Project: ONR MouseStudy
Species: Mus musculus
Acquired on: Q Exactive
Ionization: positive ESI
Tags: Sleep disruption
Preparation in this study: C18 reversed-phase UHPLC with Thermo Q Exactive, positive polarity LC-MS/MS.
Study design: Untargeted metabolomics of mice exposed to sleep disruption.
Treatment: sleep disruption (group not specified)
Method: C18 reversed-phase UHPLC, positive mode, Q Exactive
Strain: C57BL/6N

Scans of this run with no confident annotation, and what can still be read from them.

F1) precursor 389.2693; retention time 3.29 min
81.0701 [0.12] = C6H9+
86.0601 [0.22]
93.0700 [0.10] = C7H9+
95.0856 [0.18] = C7H11+
104.0707 [1.00]
107.0856 [0.14] = C8H11+
109.1012 [0.12] = C8H13+
119.0856 [0.09] = C9H11+
121.1012 [0.13] = C9H13+
133.1012 [0.10] = C10H13+
135.1168 [0.11] = C10H15+
145.1013 [0.10] = C11H13+
147.1170 [0.12] = C11H15+
159.1170 [0.14] = C12H15+
161.1325 [0.09] = C12H17+
169.0859 [0.13] = C9H13O3+
173.1322 [0.09] = C13H17+
204.1597 [0.09]
335.2369 [0.10] = C24H31O+ (loss of 3 H2O)
353.2476 [0.31] = C24H33O2+ (loss of 2 H2O)
354.2512 [0.11]
371.2584 [0.25] = C24H35O3+ (loss of H2O)
Best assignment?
Ion formula probably C24H37O4+. (p = 0.74)

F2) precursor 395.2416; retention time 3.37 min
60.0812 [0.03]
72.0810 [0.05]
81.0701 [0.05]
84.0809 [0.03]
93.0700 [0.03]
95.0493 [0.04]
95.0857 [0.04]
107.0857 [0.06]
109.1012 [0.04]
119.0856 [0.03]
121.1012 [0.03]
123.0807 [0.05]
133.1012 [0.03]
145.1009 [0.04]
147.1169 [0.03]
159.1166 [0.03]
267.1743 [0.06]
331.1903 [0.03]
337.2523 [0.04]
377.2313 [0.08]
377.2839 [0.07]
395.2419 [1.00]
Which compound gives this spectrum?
Losses from the precursor: H2O to 377.2313. Fragments with one fitting formula: 159.1166 C12H15+, 147.1169 C11H15+, 145.1009 C11H13+, 133.1012 C10H13+, 123.0807 C8H11O+, 121.1012 C9H13+, 119.0856 C9H11+, 109.1012 C8H13+, 107.0857 C8H11+, 95.0857 C7H11+, 95.0493 C6H7O+, 93.0700 C7H9+, 84.0809 C5H10N+, 81.0701 C6H9+, 72.0810 C4H10N+, 60.0812 C3H10N+. Commonly read as 84.0809 (lysine or pipecolate immonium), though other structures fit.

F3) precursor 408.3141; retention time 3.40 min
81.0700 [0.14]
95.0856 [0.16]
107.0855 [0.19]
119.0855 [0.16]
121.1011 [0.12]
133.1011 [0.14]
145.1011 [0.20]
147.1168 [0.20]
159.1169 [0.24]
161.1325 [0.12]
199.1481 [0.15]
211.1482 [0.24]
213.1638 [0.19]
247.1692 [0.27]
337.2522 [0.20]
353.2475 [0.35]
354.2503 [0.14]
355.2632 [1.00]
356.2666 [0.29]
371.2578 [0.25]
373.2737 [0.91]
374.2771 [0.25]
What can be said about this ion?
Fragments with one fitting formula: 161.1325 C12H17+, 159.1169 C12H15+, 147.1168 C11H15+, 145.1011 C11H13+, 133.1011 C10H13+, 121.1011 C9H13+, 119.0855 C9H11+, 107.0855 C8H11+, 95.0856 C7H11+, 81.0700 C6H9+.

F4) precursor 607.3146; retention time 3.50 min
124.0757 [0.10] = C7H10NO+
164.0702 [0.02]
180.1019 [1.00] = C10H14NO2+
181.1054 [0.11]
182.0815 [0.02]
287.1369 [0.02]
301.1540 [0.11] = C17H21N2O3+
303.1696 [0.38] = C17H23N2O3+
304.1729 [0.07]
315.1330 [0.03]
317.1490 [0.02]
358.1875 [0.05] = C17H28NO7+
359.1576 [0.03]
410.1330 [0.04]
427.2157 [0.03]
445.2270 [0.03]
482.2270 [0.04]
543.1909 [0.02]
What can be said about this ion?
C33H43N4O7+; most likely C33H42N4O7 as [M+H]+. No structure assigned. Likely class: Tetrapyrroles and derivatives. (p = 0.88)

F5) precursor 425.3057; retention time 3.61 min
81.0700 [0.04]
95.0855 [0.05] = C7H11+
101.0598 [0.04]
107.0854 [0.05] = C8H11+
145.1012 [0.05] = C11H13+
147.1169 [0.03]
157.1012 [0.04] = C12H13+
159.1168 [0.06] = C12H15+
211.1483 [0.04]
229.1590 [0.03]
245.1536 [0.04]
255.1493 [0.06]
335.2368 [0.13] = C24H31O+ (loss of C4H10O2)
336.2401 [0.04]
353.2476 [0.43] = C24H33O2+ (loss of C4H8O)
354.2510 [0.16]
355.2621 [0.10] = C24H35O2+ (loss of C4H6O)
371.2581 [1.00] = C24H35O3+ (loss of C4H6)
372.2615 [0.41]
373.2671 [0.08]
389.2690 [0.06]
425.3053 [0.04] = C28H41O3+ precursor
What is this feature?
Ion formula probably C28H41O3+. This scan alone may not settle the call. (p = 0.72)

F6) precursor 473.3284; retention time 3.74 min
81.0701 [0.65] = C6H9+
93.0698 [0.51] = C7H9+
95.0856 [1.00] = C7H11+
105.0699 [0.41] = C8H9+
107.0856 [0.75] = C8H11+
109.1013 [0.58] = C8H13+
119.0855 [0.78] = C9H11+
121.1013 [0.72] = C9H13+
133.1013 [0.77] = C10H13+
135.1167 [0.46] = C10H15+
145.1012 [0.57] = C11H13+
147.1169 [0.64] = C11H15+
159.1170 [0.82] = C12H15+
161.1327 [0.65] = C12H17+
163.1484 [0.43] = C12H19+
173.1327 [0.70] = C13H17+
175.1486 [0.67] = C13H19+
185.1324 [0.43] = C14H17+
187.1482 [0.63] = C14H19+
189.1636 [0.45] = C14H21+
201.1642 [0.46] = C15H21+
473.3260 [0.41] = C29H45O5+ precursor
Best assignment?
Composition C29H45O5+; not identified further. This scan alone may not settle the call. (p = 0.97)

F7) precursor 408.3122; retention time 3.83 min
81.0701 [0.20] = C6H9+
95.0855 [0.18] = C7H11+
107.0856 [0.17] = C8H11+
109.1012 [0.10] = C8H13+
111.0805 [0.14] = C7H11O+
119.0855 [0.12] = C9H11+
121.1013 [0.13] = C9H13+
133.1012 [0.12] = C10H13+
145.1012 [0.13] = C11H13+
147.1169 [0.15] = C11H15+
157.1013 [0.14] = C12H13+
159.1169 [0.16] = C12H15+
161.1325 [0.10] = C12H17+
211.1482 [0.10] = C16H19+
213.1636 [0.13] = C16H21+
247.1694 [0.10] = C16H23O2+
353.2477 [0.26]
355.2633 [1.00] = C24H35O2+ (loss of 2 H2O + NH3)
356.2663 [0.24]
371.2583 [0.18]
373.2738 [0.70] = C24H37O3+ (loss of H2O + NH3)
374.2778 [0.18]
What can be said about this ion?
C24H42NO4+; most likely C24H38O4 as [M+NH4]+. No structure assigned. Likely class: Steroids and steroid derivatives. (p = 0.71).
Structure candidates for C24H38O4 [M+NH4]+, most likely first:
  Apocholic acid, CC(CCC(=O)O)C1CCC2=C3CCC4CC(O)CCC4(C)C3CC(O)C21C, p=27%
  7alpha-hydroxy-3-oxo-5beta-cholan-24-oate, CC(CCC(=O)O)C1CCC2C3C(O)CC4CC(=O)CCC4(C)C3CCC12C, p=16%
  not listed, p=57%

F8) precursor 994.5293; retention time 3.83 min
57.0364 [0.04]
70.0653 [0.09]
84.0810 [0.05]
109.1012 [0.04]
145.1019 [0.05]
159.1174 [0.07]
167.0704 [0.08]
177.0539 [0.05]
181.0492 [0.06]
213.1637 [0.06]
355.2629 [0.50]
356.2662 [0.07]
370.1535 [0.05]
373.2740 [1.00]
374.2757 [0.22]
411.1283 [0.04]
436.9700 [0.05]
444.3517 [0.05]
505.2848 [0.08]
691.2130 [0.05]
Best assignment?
Fragments with one fitting formula: 159.1174 C12H15+, 70.0653 C4H8N+.

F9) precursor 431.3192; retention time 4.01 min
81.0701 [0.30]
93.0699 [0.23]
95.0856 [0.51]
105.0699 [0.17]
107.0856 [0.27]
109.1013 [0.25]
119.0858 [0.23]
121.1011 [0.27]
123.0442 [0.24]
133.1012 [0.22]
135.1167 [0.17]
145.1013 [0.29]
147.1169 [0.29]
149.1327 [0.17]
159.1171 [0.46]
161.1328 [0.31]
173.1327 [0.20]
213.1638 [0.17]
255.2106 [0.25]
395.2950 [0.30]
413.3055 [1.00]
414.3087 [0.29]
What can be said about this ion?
Fragments with one fitting formula: 173.1327 C13H17+, 161.1328 C12H17+, 159.1171 C12H15+, 149.1327 C11H17+, 147.1169 C11H15+, 145.1013 C11H13+, 135.1167 C10H15+, 133.1012 C10H13+, 123.0442 C7H7O2+, 121.1011 C9H13+, 119.0858 C9H11+, 109.1013 C8H13+, 107.0856 C8H11+, 105.0699 C8H9+, 95.0856 C7H11+, 93.0699 C7H9+, 81.0701 C6H9+.

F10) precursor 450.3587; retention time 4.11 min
81.0701 [0.19] = C6H9+
93.0700 [0.12] = C7H9+
95.0855 [0.17] = C7H11+
105.0700 [0.12] = C8H9+
107.0855 [0.19] = C8H11+
109.1012 [0.16] = C8H13+
119.0853 [0.19] = C9H11+
121.1010 [0.12] = C9H13+
133.1011 [0.17] = C10H13+
135.1167 [0.14] = C10H15+
145.1012 [0.21] = C11H13+
147.1168 [0.19] = C11H15+
159.1167 [0.22] = C12H15+
161.1324 [0.14] = C12H17+
199.1483 [0.12] = C15H19+
213.1638 [0.12] = C16H21+
289.2156 [0.35] = C19H29O2+
303.2308 [0.11] = C20H31O2+
397.3100 [0.79] = C27H41O2+ (loss of 2 H2O + NH3)
398.3127 [0.26]
415.3205 [1.00] = C27H43O3+ (loss of H2O + NH3)
416.3237 [0.33]
What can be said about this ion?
C27H48NO4+; most likely C27H44O4 as [M+NH4]+. No structure assigned. Likely class: Steroids and steroid derivatives. (p = 0.89).
Structure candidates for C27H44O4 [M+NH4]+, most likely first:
  3beta,7alpha-Dihydroxy-5-cholestenoate, CC(CCCC(C)C1CCC2C3C(O)C=C4CC(O)CCC4(C)C3CCC12C)C(=O)O, p=17%
  CC(CCCC(C)C1CCC2C3=CCC4CC(O)CCC4(C)C3CC(O)C21C)C(=O)O (in silico), p=3%
  not listed, p=80%

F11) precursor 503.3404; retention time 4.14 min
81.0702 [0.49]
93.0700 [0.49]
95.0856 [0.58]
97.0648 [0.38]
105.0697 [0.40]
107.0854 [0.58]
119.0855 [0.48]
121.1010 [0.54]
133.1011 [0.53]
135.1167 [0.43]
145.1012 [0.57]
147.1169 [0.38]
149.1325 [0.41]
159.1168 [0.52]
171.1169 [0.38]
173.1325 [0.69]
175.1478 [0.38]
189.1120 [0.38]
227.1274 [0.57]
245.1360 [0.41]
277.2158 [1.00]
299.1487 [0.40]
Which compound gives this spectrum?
Ranked ion formulas (unconfirmed): C27H51O6S+ (score 0.27, explains 100%). Fragments with one fitting formula: 173.1325 C13H17+, 171.1169 C13H15+, 159.1168 C12H15+, 149.1325 C11H17+, 147.1169 C11H15+, 145.1012 C11H13+, 135.1167 C10H15+, 133.1011 C10H13+, 121.1010 C9H13+, 119.0855 C9H11+, 107.0854 C8H11+, 105.0697 C8H9+, 97.0648 C6H9O+, 95.0856 C7H11+, 93.0700 C7H9+, 81.0702 C6H9+.

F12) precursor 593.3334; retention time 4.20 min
81.0698 [0.04]
95.0854 [0.04]
107.0852 [0.02]
124.0757 [0.10] = C7H10NO+
180.1019 [1.00] = C10H14NO2+
181.1059 [0.08]
201.1644 [0.02]
289.1534 [0.02]
303.1696 [0.69] = C17H23N2O3+
304.1728 [0.10]
343.1660 [0.04] = C19H23N2O4+
344.1719 [0.11] = C19H24N2O4+•
383.1226 [0.04] = C20H19N2O6+
413.2368 [0.05]
468.2516 [0.02]
511.2029 [0.04]
593.3317 [0.08] = C33H45N4O6+ precursor
What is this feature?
[M+H]+ of C33H44N4O6; best candidate, uncertain: Urobilinogen, CCC1=C(C)C(Cc2[nH]c(Cc3[nH]c(CC4NC(=O)C(C)=C4CC)c(C)c3CCC(=O)O)c(CCC(=O)O)c2C)NC1=O. Likely class: Tetrapyrroles and derivatives. (p = 0.62).
Structure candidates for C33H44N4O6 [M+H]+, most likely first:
  Urobilinogen, CCC1=C(C)C(Cc2[nH]c(Cc3[nH]c(CC4NC(=O)C(C)=C4CC)c(C)c3CCC(=O)O)c(CCC(=O)O)c2C)NC1=O, p=62%
  CCC1=C(C)C(Cc2[nH]c(Cc3[nH]c(CC4NC(=O)C(CC)=C4C)c(C)c3CCC(=O)O)c(CCC(=O)O)c2C)NC1=O, p=6%
  not listed, p=32%

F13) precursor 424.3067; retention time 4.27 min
81.0701 [0.21] = C6H9+
95.0855 [0.31] = C7H11+
107.0855 [0.21] = C8H11+
109.1012 [0.18] = C8H13+
119.0855 [0.17] = C9H11+
121.1012 [0.18] = C9H13+
133.1011 [0.15] = C10H13+
135.1167 [0.15] = C10H15+
145.1013 [0.15] = C11H13+
147.1167 [0.18] = C11H15+
159.1169 [0.42] = C12H15+
161.1326 [0.17] = C12H17+
163.1482 [0.21] = C12H19+
175.1482 [0.20] = C13H19+
185.1323 [0.14] = C14H17+
335.2368 [0.25] = C24H31O+ (loss of H11NO4)
353.2476 [0.55] = C24H33O2+ (loss of H9NO3)
354.2506 [0.19]
371.2582 [0.72] = C24H35O3+ (loss of 2 H2O + NH3)
372.2614 [0.21]
389.2689 [1.00] = C24H37O4+ (loss of H2O + NH3)
390.2722 [0.35]
Annotation?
[M+NH4]+ of C24H38O5; probably CC(CCC(=O)O)C1CCC2C3C(=O)C(O)C4CC(O)CCC4(C)C3CCC12C or a near isomer. Likely class: Steroids and steroid derivatives. (p = 0.72).
Structure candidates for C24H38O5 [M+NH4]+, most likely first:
  CC(CCC(=O)O)C1CCC2C3C(=O)C(O)C4CC(O)CCC4(C)C3CCC12C, p=14%
  not listed, p=86%

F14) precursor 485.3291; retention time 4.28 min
81.0700 [0.29] = C6H9+
95.0855 [0.58] = C7H11+
107.0855 [0.41] = C8H11+
109.1012 [0.31] = C8H13+
119.0855 [0.54] = C9H11+
121.1012 [0.33] = C9H13+
133.1012 [0.32] = C10H13+
145.1011 [0.59] = C11H13+
147.1167 [0.39] = C11H15+
159.1169 [0.52] = C12H15+
161.1324 [0.61] = C12H17+
173.1324 [0.87] = C13H17+
175.1481 [0.54] = C13H19+
185.1323 [0.38] = C14H17+
187.1480 [1.00] = C14H19+
189.1634 [0.26] = C14H21+
199.1479 [0.35] = C15H19+
201.1637 [0.63] = C15H21+
219.1381 [0.40] = C14H19O2+
233.1535 [0.77] = C15H21O2+
247.1691 [0.54] = C16H23O2+
421.3097 [0.42] = C29H41O2+ (loss of CH2O2 + H2O)
Which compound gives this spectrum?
C30H45O5+; most likely C30H44O5 as [M+H]+. No structure assigned. (p = 0.85)

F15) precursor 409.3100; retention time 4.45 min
81.0700 [0.45] = C6H9+
95.0856 [0.62] = C7H11+
107.0857 [0.61] = C8H11+
109.1014 [0.35] = C8H13+
119.0856 [0.53] = C9H11+
121.1011 [0.49] = C9H13+
133.1015 [0.47] = C10H13+
135.1170 [0.35] = C10H15+
140.0680 [0.36]
145.1013 [0.35] = C11H13+
147.1168 [0.56] = C11H15+
159.1169 [0.48] = C12H15+
173.1321 [0.37] = C13H17+
215.1800 [0.53] = C16H23+
327.2677 [0.93] = C23H35O+ (loss of C5H6O)
328.2737 [0.35]
355.2632 [0.87] = C24H35O2+ (loss of C4H6)
356.2672 [0.36]
369.2037 [0.78]
373.2743 [1.00]
374.2778 [0.40]
409.3090 [0.63] = C28H41O2+ precursor
What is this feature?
Composition C28H41O2+; not identified further. This scan alone may not settle the call. (p = 0.96)

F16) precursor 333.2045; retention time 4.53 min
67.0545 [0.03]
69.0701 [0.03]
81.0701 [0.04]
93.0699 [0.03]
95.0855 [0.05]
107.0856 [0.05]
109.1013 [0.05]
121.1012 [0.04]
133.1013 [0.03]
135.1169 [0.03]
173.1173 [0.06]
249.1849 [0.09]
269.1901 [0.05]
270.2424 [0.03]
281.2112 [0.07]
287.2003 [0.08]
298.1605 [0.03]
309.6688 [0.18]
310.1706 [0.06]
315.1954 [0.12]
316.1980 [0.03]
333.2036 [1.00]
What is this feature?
Losses from the precursor: CH2O2 to 287.2003. Fragments with one fitting formula: 173.1173 C9H17O3+, 135.1169 C10H15+, 133.1013 C10H13+, 121.1012 C9H13+, 109.1013 C8H13+, 107.0856 C8H11+, 95.0855 C7H11+, 93.0699 C7H9+, 81.0701 C6H9+, 69.0701 C5H9+, 67.0545 C5H7+.

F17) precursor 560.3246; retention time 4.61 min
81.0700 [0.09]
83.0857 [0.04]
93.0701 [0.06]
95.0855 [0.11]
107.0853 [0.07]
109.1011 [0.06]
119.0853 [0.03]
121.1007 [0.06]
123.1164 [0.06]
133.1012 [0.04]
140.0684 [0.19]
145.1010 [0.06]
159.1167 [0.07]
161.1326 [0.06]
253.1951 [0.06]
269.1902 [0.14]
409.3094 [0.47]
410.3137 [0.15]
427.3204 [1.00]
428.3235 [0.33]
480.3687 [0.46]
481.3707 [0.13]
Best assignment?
Ion formula probably C28H50NO8S+.

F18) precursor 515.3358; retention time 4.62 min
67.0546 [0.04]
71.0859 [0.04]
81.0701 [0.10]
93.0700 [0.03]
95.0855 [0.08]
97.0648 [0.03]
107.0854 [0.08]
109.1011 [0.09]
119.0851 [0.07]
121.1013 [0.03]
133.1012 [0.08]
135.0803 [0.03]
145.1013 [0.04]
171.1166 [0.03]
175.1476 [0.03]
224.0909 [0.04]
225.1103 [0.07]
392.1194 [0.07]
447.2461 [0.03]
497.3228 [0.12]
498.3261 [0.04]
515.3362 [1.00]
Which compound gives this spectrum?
Fragments with one fitting formula: 171.1166 C13H15+, 145.1013 C11H13+, 133.1012 C10H13+, 121.1013 C9H13+, 119.0851 C9H11+, 109.1011 C8H13+, 107.0854 C8H11+, 97.0648 C6H9O+, 95.0855 C7H11+, 93.0700 C7H9+, 81.0701 C6H9+, 71.0859 C5H11+, 67.0546 C5H7+.

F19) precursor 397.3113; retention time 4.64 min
81.0700 [0.26] = C6H9+
93.0699 [0.24] = C7H9+
95.0855 [0.32] = C7H11+
107.0854 [0.26] = C8H11+
109.1012 [0.32] = C8H13+
119.0855 [0.18] = C9H11+
121.1011 [0.18] = C9H13+
123.0436 [0.14] = C7H7O2+
131.0856 [0.14] = C10H11+
133.1009 [0.16] = C10H13+
135.1166 [0.15] = C10H15+
137.0595 [0.20] = C8H9O2+
145.1012 [0.23] = C11H13+
147.1173 [0.18] = C11H15+
157.1014 [0.14] = C12H13+
159.1167 [0.27] = C12H15+
161.1322 [0.17] = C12H17+
271.2056 [0.20] = C19H27O+
285.1851 [0.13] = C19H25O2+
357.2779 [0.27] = C24H37O2+ (loss of C3H4)
379.3004 [0.28] = C27H39O+ (loss of H2O)
397.3101 [1.00] = C27H41O2+ precursor
Annotation?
Composition C27H41O2+; not identified further. This scan alone may not settle the call. (p = 0.95)

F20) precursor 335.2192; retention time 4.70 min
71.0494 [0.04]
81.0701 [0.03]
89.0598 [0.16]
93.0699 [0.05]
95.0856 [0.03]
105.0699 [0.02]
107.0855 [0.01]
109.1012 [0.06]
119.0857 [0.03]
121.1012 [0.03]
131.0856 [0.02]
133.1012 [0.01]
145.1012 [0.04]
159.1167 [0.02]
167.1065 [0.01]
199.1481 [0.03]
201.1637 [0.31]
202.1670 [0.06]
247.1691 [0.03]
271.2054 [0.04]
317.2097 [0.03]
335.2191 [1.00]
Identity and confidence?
Ranked ion formulas (unconfirmed): C18H32NaO4+ (score 0.13, explains 89%). Fragments with one fitting formula: 131.0856 C10H11+, 121.1012 C9H13+, 119.0857 C9H11+, 109.1012 C8H13+, 105.0699 C8H9+, 95.0856 C7H11+, 93.0699 C7H9+, 89.0598 C4H9O2+, 81.0701 C6H9+, 71.0494 C4H7O+. Commonly read as 89.0598 (polyethylene glycol unit), though other structures fit.

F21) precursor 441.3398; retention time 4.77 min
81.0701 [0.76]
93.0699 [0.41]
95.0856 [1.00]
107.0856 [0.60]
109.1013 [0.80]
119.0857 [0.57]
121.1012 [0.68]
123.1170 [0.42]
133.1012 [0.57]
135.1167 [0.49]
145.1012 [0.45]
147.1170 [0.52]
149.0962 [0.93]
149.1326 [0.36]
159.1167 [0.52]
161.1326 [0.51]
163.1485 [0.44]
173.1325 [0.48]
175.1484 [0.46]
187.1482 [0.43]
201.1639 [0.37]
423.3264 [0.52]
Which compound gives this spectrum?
Ranked ion formulas (unconfirmed): C26H49O3S+ (score 0.52, explains 95%). If C26H49O3S+: fragment formulas: 201.1639 C15H21+, 187.1482 C14H19+, 175.1484 C13H19+, 173.1325 C13H17+, 163.1485 C12H19+, 161.1326 C12H17+, 159.1167 C12H15+, 149.1326 C11H17+, 149.0962 C10H13O+, 147.1170 C11H15+, 145.1012 C11H13+, 135.1167 C10H15+, 133.1012 C10H13+, 123.1170 C9H15+, 121.1012 C9H13+, 119.0857 C9H11+, 109.1013 C8H13+, 107.0856 C8H11+, 95.0856 C7H11+, 93.0699 C7H9+, 81.0701 C6H9+.

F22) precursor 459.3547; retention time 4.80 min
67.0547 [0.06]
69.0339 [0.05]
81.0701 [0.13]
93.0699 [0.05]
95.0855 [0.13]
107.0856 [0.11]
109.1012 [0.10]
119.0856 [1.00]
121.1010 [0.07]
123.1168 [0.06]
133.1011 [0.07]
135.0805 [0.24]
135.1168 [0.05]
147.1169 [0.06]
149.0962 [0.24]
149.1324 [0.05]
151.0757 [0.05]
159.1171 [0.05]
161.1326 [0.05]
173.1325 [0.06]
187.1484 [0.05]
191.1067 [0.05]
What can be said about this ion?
Ranked ion formulas (unconfirmed): C23H47N4O5+ (score 0.30, explains 100%). Fragments with one fitting formula: 173.1325 C13H17+, 161.1326 C12H17+, 159.1171 C12H15+, 151.0757 C9H11O2+, 149.0962 C10H13O+, 147.1169 C11H15+, 135.1168 C10H15+, 135.0805 C9H11O+, 133.1011 C10H13+, 123.1168 C9H15+, 121.1010 C9H13+, 119.0856 C9H11+, 109.1012 C8H13+, 107.0856 C8H11+, 95.0855 C7H11+, 81.0701 C6H9+, 69.0339 C4H5O+, 67.0547 C5H7+.

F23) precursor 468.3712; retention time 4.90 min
81.0701 [0.24] = C6H9+
95.0856 [0.51] = C7H11+
107.0856 [0.25] = C8H11+
109.1013 [0.28] = C8H13+
119.0856 [0.21] = C9H11+
121.1012 [0.27] = C9H13+
133.1013 [0.16] = C10H13+
135.1169 [0.22] = C10H15+
147.1168 [0.16] = C11H15+
149.1326 [0.20] = C11H17+
159.1169 [0.18] = C12H15+
161.1326 [0.30] = C12H17+
175.1480 [0.17] = C13H19+
187.1483 [0.21] = C14H19+
189.1638 [0.19] = C14H21+
191.1798 [0.17] = C14H23+
201.1640 [0.14] = C15H21+
215.1797 [0.15] = C16H23+
397.3104 [0.15] = C27H41O2+ (loss of H9NO3)
405.3123 [0.35]
415.3211 [1.00] = C27H43O3+ (loss of 2 H2O + NH3)
416.3247 [0.31]
Annotation?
C27H50NO5+; most likely C27H46O5 as [M+NH4]+. No structure assigned. Likely class: Steroids and steroid derivatives. (p = 0.85)

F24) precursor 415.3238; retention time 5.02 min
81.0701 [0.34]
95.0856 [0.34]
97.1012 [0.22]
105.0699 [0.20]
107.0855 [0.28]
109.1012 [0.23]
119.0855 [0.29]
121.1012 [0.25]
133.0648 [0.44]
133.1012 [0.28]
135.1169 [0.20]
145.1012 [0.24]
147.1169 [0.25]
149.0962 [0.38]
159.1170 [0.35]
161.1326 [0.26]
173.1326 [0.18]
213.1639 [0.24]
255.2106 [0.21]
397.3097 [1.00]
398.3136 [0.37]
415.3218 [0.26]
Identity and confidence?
Ion formula probably C23H44NO5+. What was isolated is the M+1 isotope of that ion. (p = 0.74)
